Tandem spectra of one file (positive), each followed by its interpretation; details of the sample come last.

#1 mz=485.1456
[mz 131.049 intens 145 <C9H7O+>; mz 135.044 intens 93 <C8H7O2+>; mz 145.031 intens 53; mz 163.039 intens 999 <C9H7O3+>; mz 164.041 intens 127; mz 483.219 intens 76]
Interpretation: [M+H]+ of C25H24O10; a weak lead is O=C(C=Cc1ccccc1)OC1CC(O)(C(=O)O)CC(OC(=O)C=Cc2ccc(O)c(O)c2)C1O or something close to it. Estimated probability 0.52. Observed at 4.7 min.
Candidates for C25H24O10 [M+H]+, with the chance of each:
- 36% O=C(C=Cc1ccccc1)OC1CC(O)(C(=O)O)CC(OC(=O)C=Cc2ccc(O)c(O)c2)C1O
- 6% O=C(C=Cc1ccc(O)c(O)c1)OC1CC(O)(C(=O)O)CC(O)C1OC(=O)C=Cc1ccccc1 (in silico)
- 6% O=C(C=Cc1ccccc1)OC1CC(O)(C(=O)O)CC(O)C1OC(=O)C=Cc1ccc(O)c(O)c1 (in silico)
- 52% something else

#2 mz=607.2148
[mz 95.084 intens 42 <C7H11+>; mz 123.046 intens 43; mz 131.048 intens 49 <C9H7O+>; mz 139.032 intens 45; mz 153.018 intens 98 <C7H5O4+>; mz 163.037 intens 91 <C7H8NaO3+>; mz 219.063 intens 46 <C10H12NaO4+>; mz 337.107 intens 39 <C20H17O5+>; mz 410.131 intens 443 <C21H23NaO7+•>; mz 411.137 intens 170; mz 428.140 intens 49; mz 607.214 intens 999 <C31H36NaO11+ (precursor)>]
Interpretation: C31H36NaO11+; most likely C31H36O11 as [M+Na]+. No structure assigned. Estimated probability 0.92. Observed at 4.9 min.
Candidates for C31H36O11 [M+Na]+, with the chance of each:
- 21% buddlenol B, COc1cc(C(O)C(CO)Oc2c(OC)cc(C3Oc4c(OC)cc(C=CCO)cc4C3CO)cc2OC)ccc1O
- 11% Hedyotol C, COc1cc(C(O)C(CO)Oc2c(OC)cc(C3OCC4C(c5ccc(O)c(OC)c5)OCC34)cc2OC)ccc1O
- 6% COc1ccc(C(O)C(CO)Oc2c(OC)cc(C3OCC4C(c5ccc(O)c(OC)c5)OCC34)cc2OC)cc1O
- 5% COc1cc(C(O)C(OC)Oc2c(OC)cc(C3OCC4C(c5ccc(O)c(OC)c5)OCC34)cc2OC)ccc1O
- 57% something else

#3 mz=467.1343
[mz 103.054 intens 104 <C8H7+>; mz 131.049 intens 639 <C9H7O+>; mz 132.052 intens 55; mz 135.042 intens 96; mz 145.030 intens 102; mz 163.039 intens 999 <C9H7O3+>; mz 164.041 intens 82; mz 287.093 intens 33; mz 319.081 intens 112 <C16H15O7+>; mz 320.086 intens 53]
Interpretation: [M+H-H2O]+ of C25H24O10; a weak lead is O=C(C=Cc1ccccc1)OC1CC(O)(C(=O)O)CC(OC(=O)C=Cc2ccc(O)c(O)c2)C1O or something close to it. Estimated probability 0.52. Observed at 4.9 min.
Candidates, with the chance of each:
- 36% O=C(C=Cc1ccccc1)OC1CC(O)(C(=O)O)CC(OC(=O)C=Cc2ccc(O)c(O)c2)C1O as [M+H-H2O]+
- 6% O=C(C=Cc1ccccc1)OC1CC(O)(C(=O)O)CC(O)C1OC(=O)C=Cc1ccc(O)c(O)c1 as [M+H-H2O]+ (in silico)
- 4% O=C(C=Cc1ccc(O)c(O)c1)OC1C=C(C(=O)O)CC(OC(=O)C=Cc2ccccc2)C1O as [M+H]+ (in silico)
- 3% O=C(C=Cc1ccccc1)OC1CC(C(=O)O)=CC(O)C1OC(=O)C=Cc1ccc(O)c(O)c1 as [M+H]+ (in silico)
- 51% something else

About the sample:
Source given for the study: food metagenome
Acquired on: maXis
Preparation in this study: Standard ethanol extraction; C18 reversed-phase UHPLC; Bruker maXis Impact Q-TOF, positive polarity LC-MS/MS.
Method: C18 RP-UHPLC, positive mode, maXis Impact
Extract: ethanol
Study: GFOP - Food - Plate12 fruit vegetable
Tags: Global FoodOmics, food, fruit, vegetable, GFOP, metabolome
Repository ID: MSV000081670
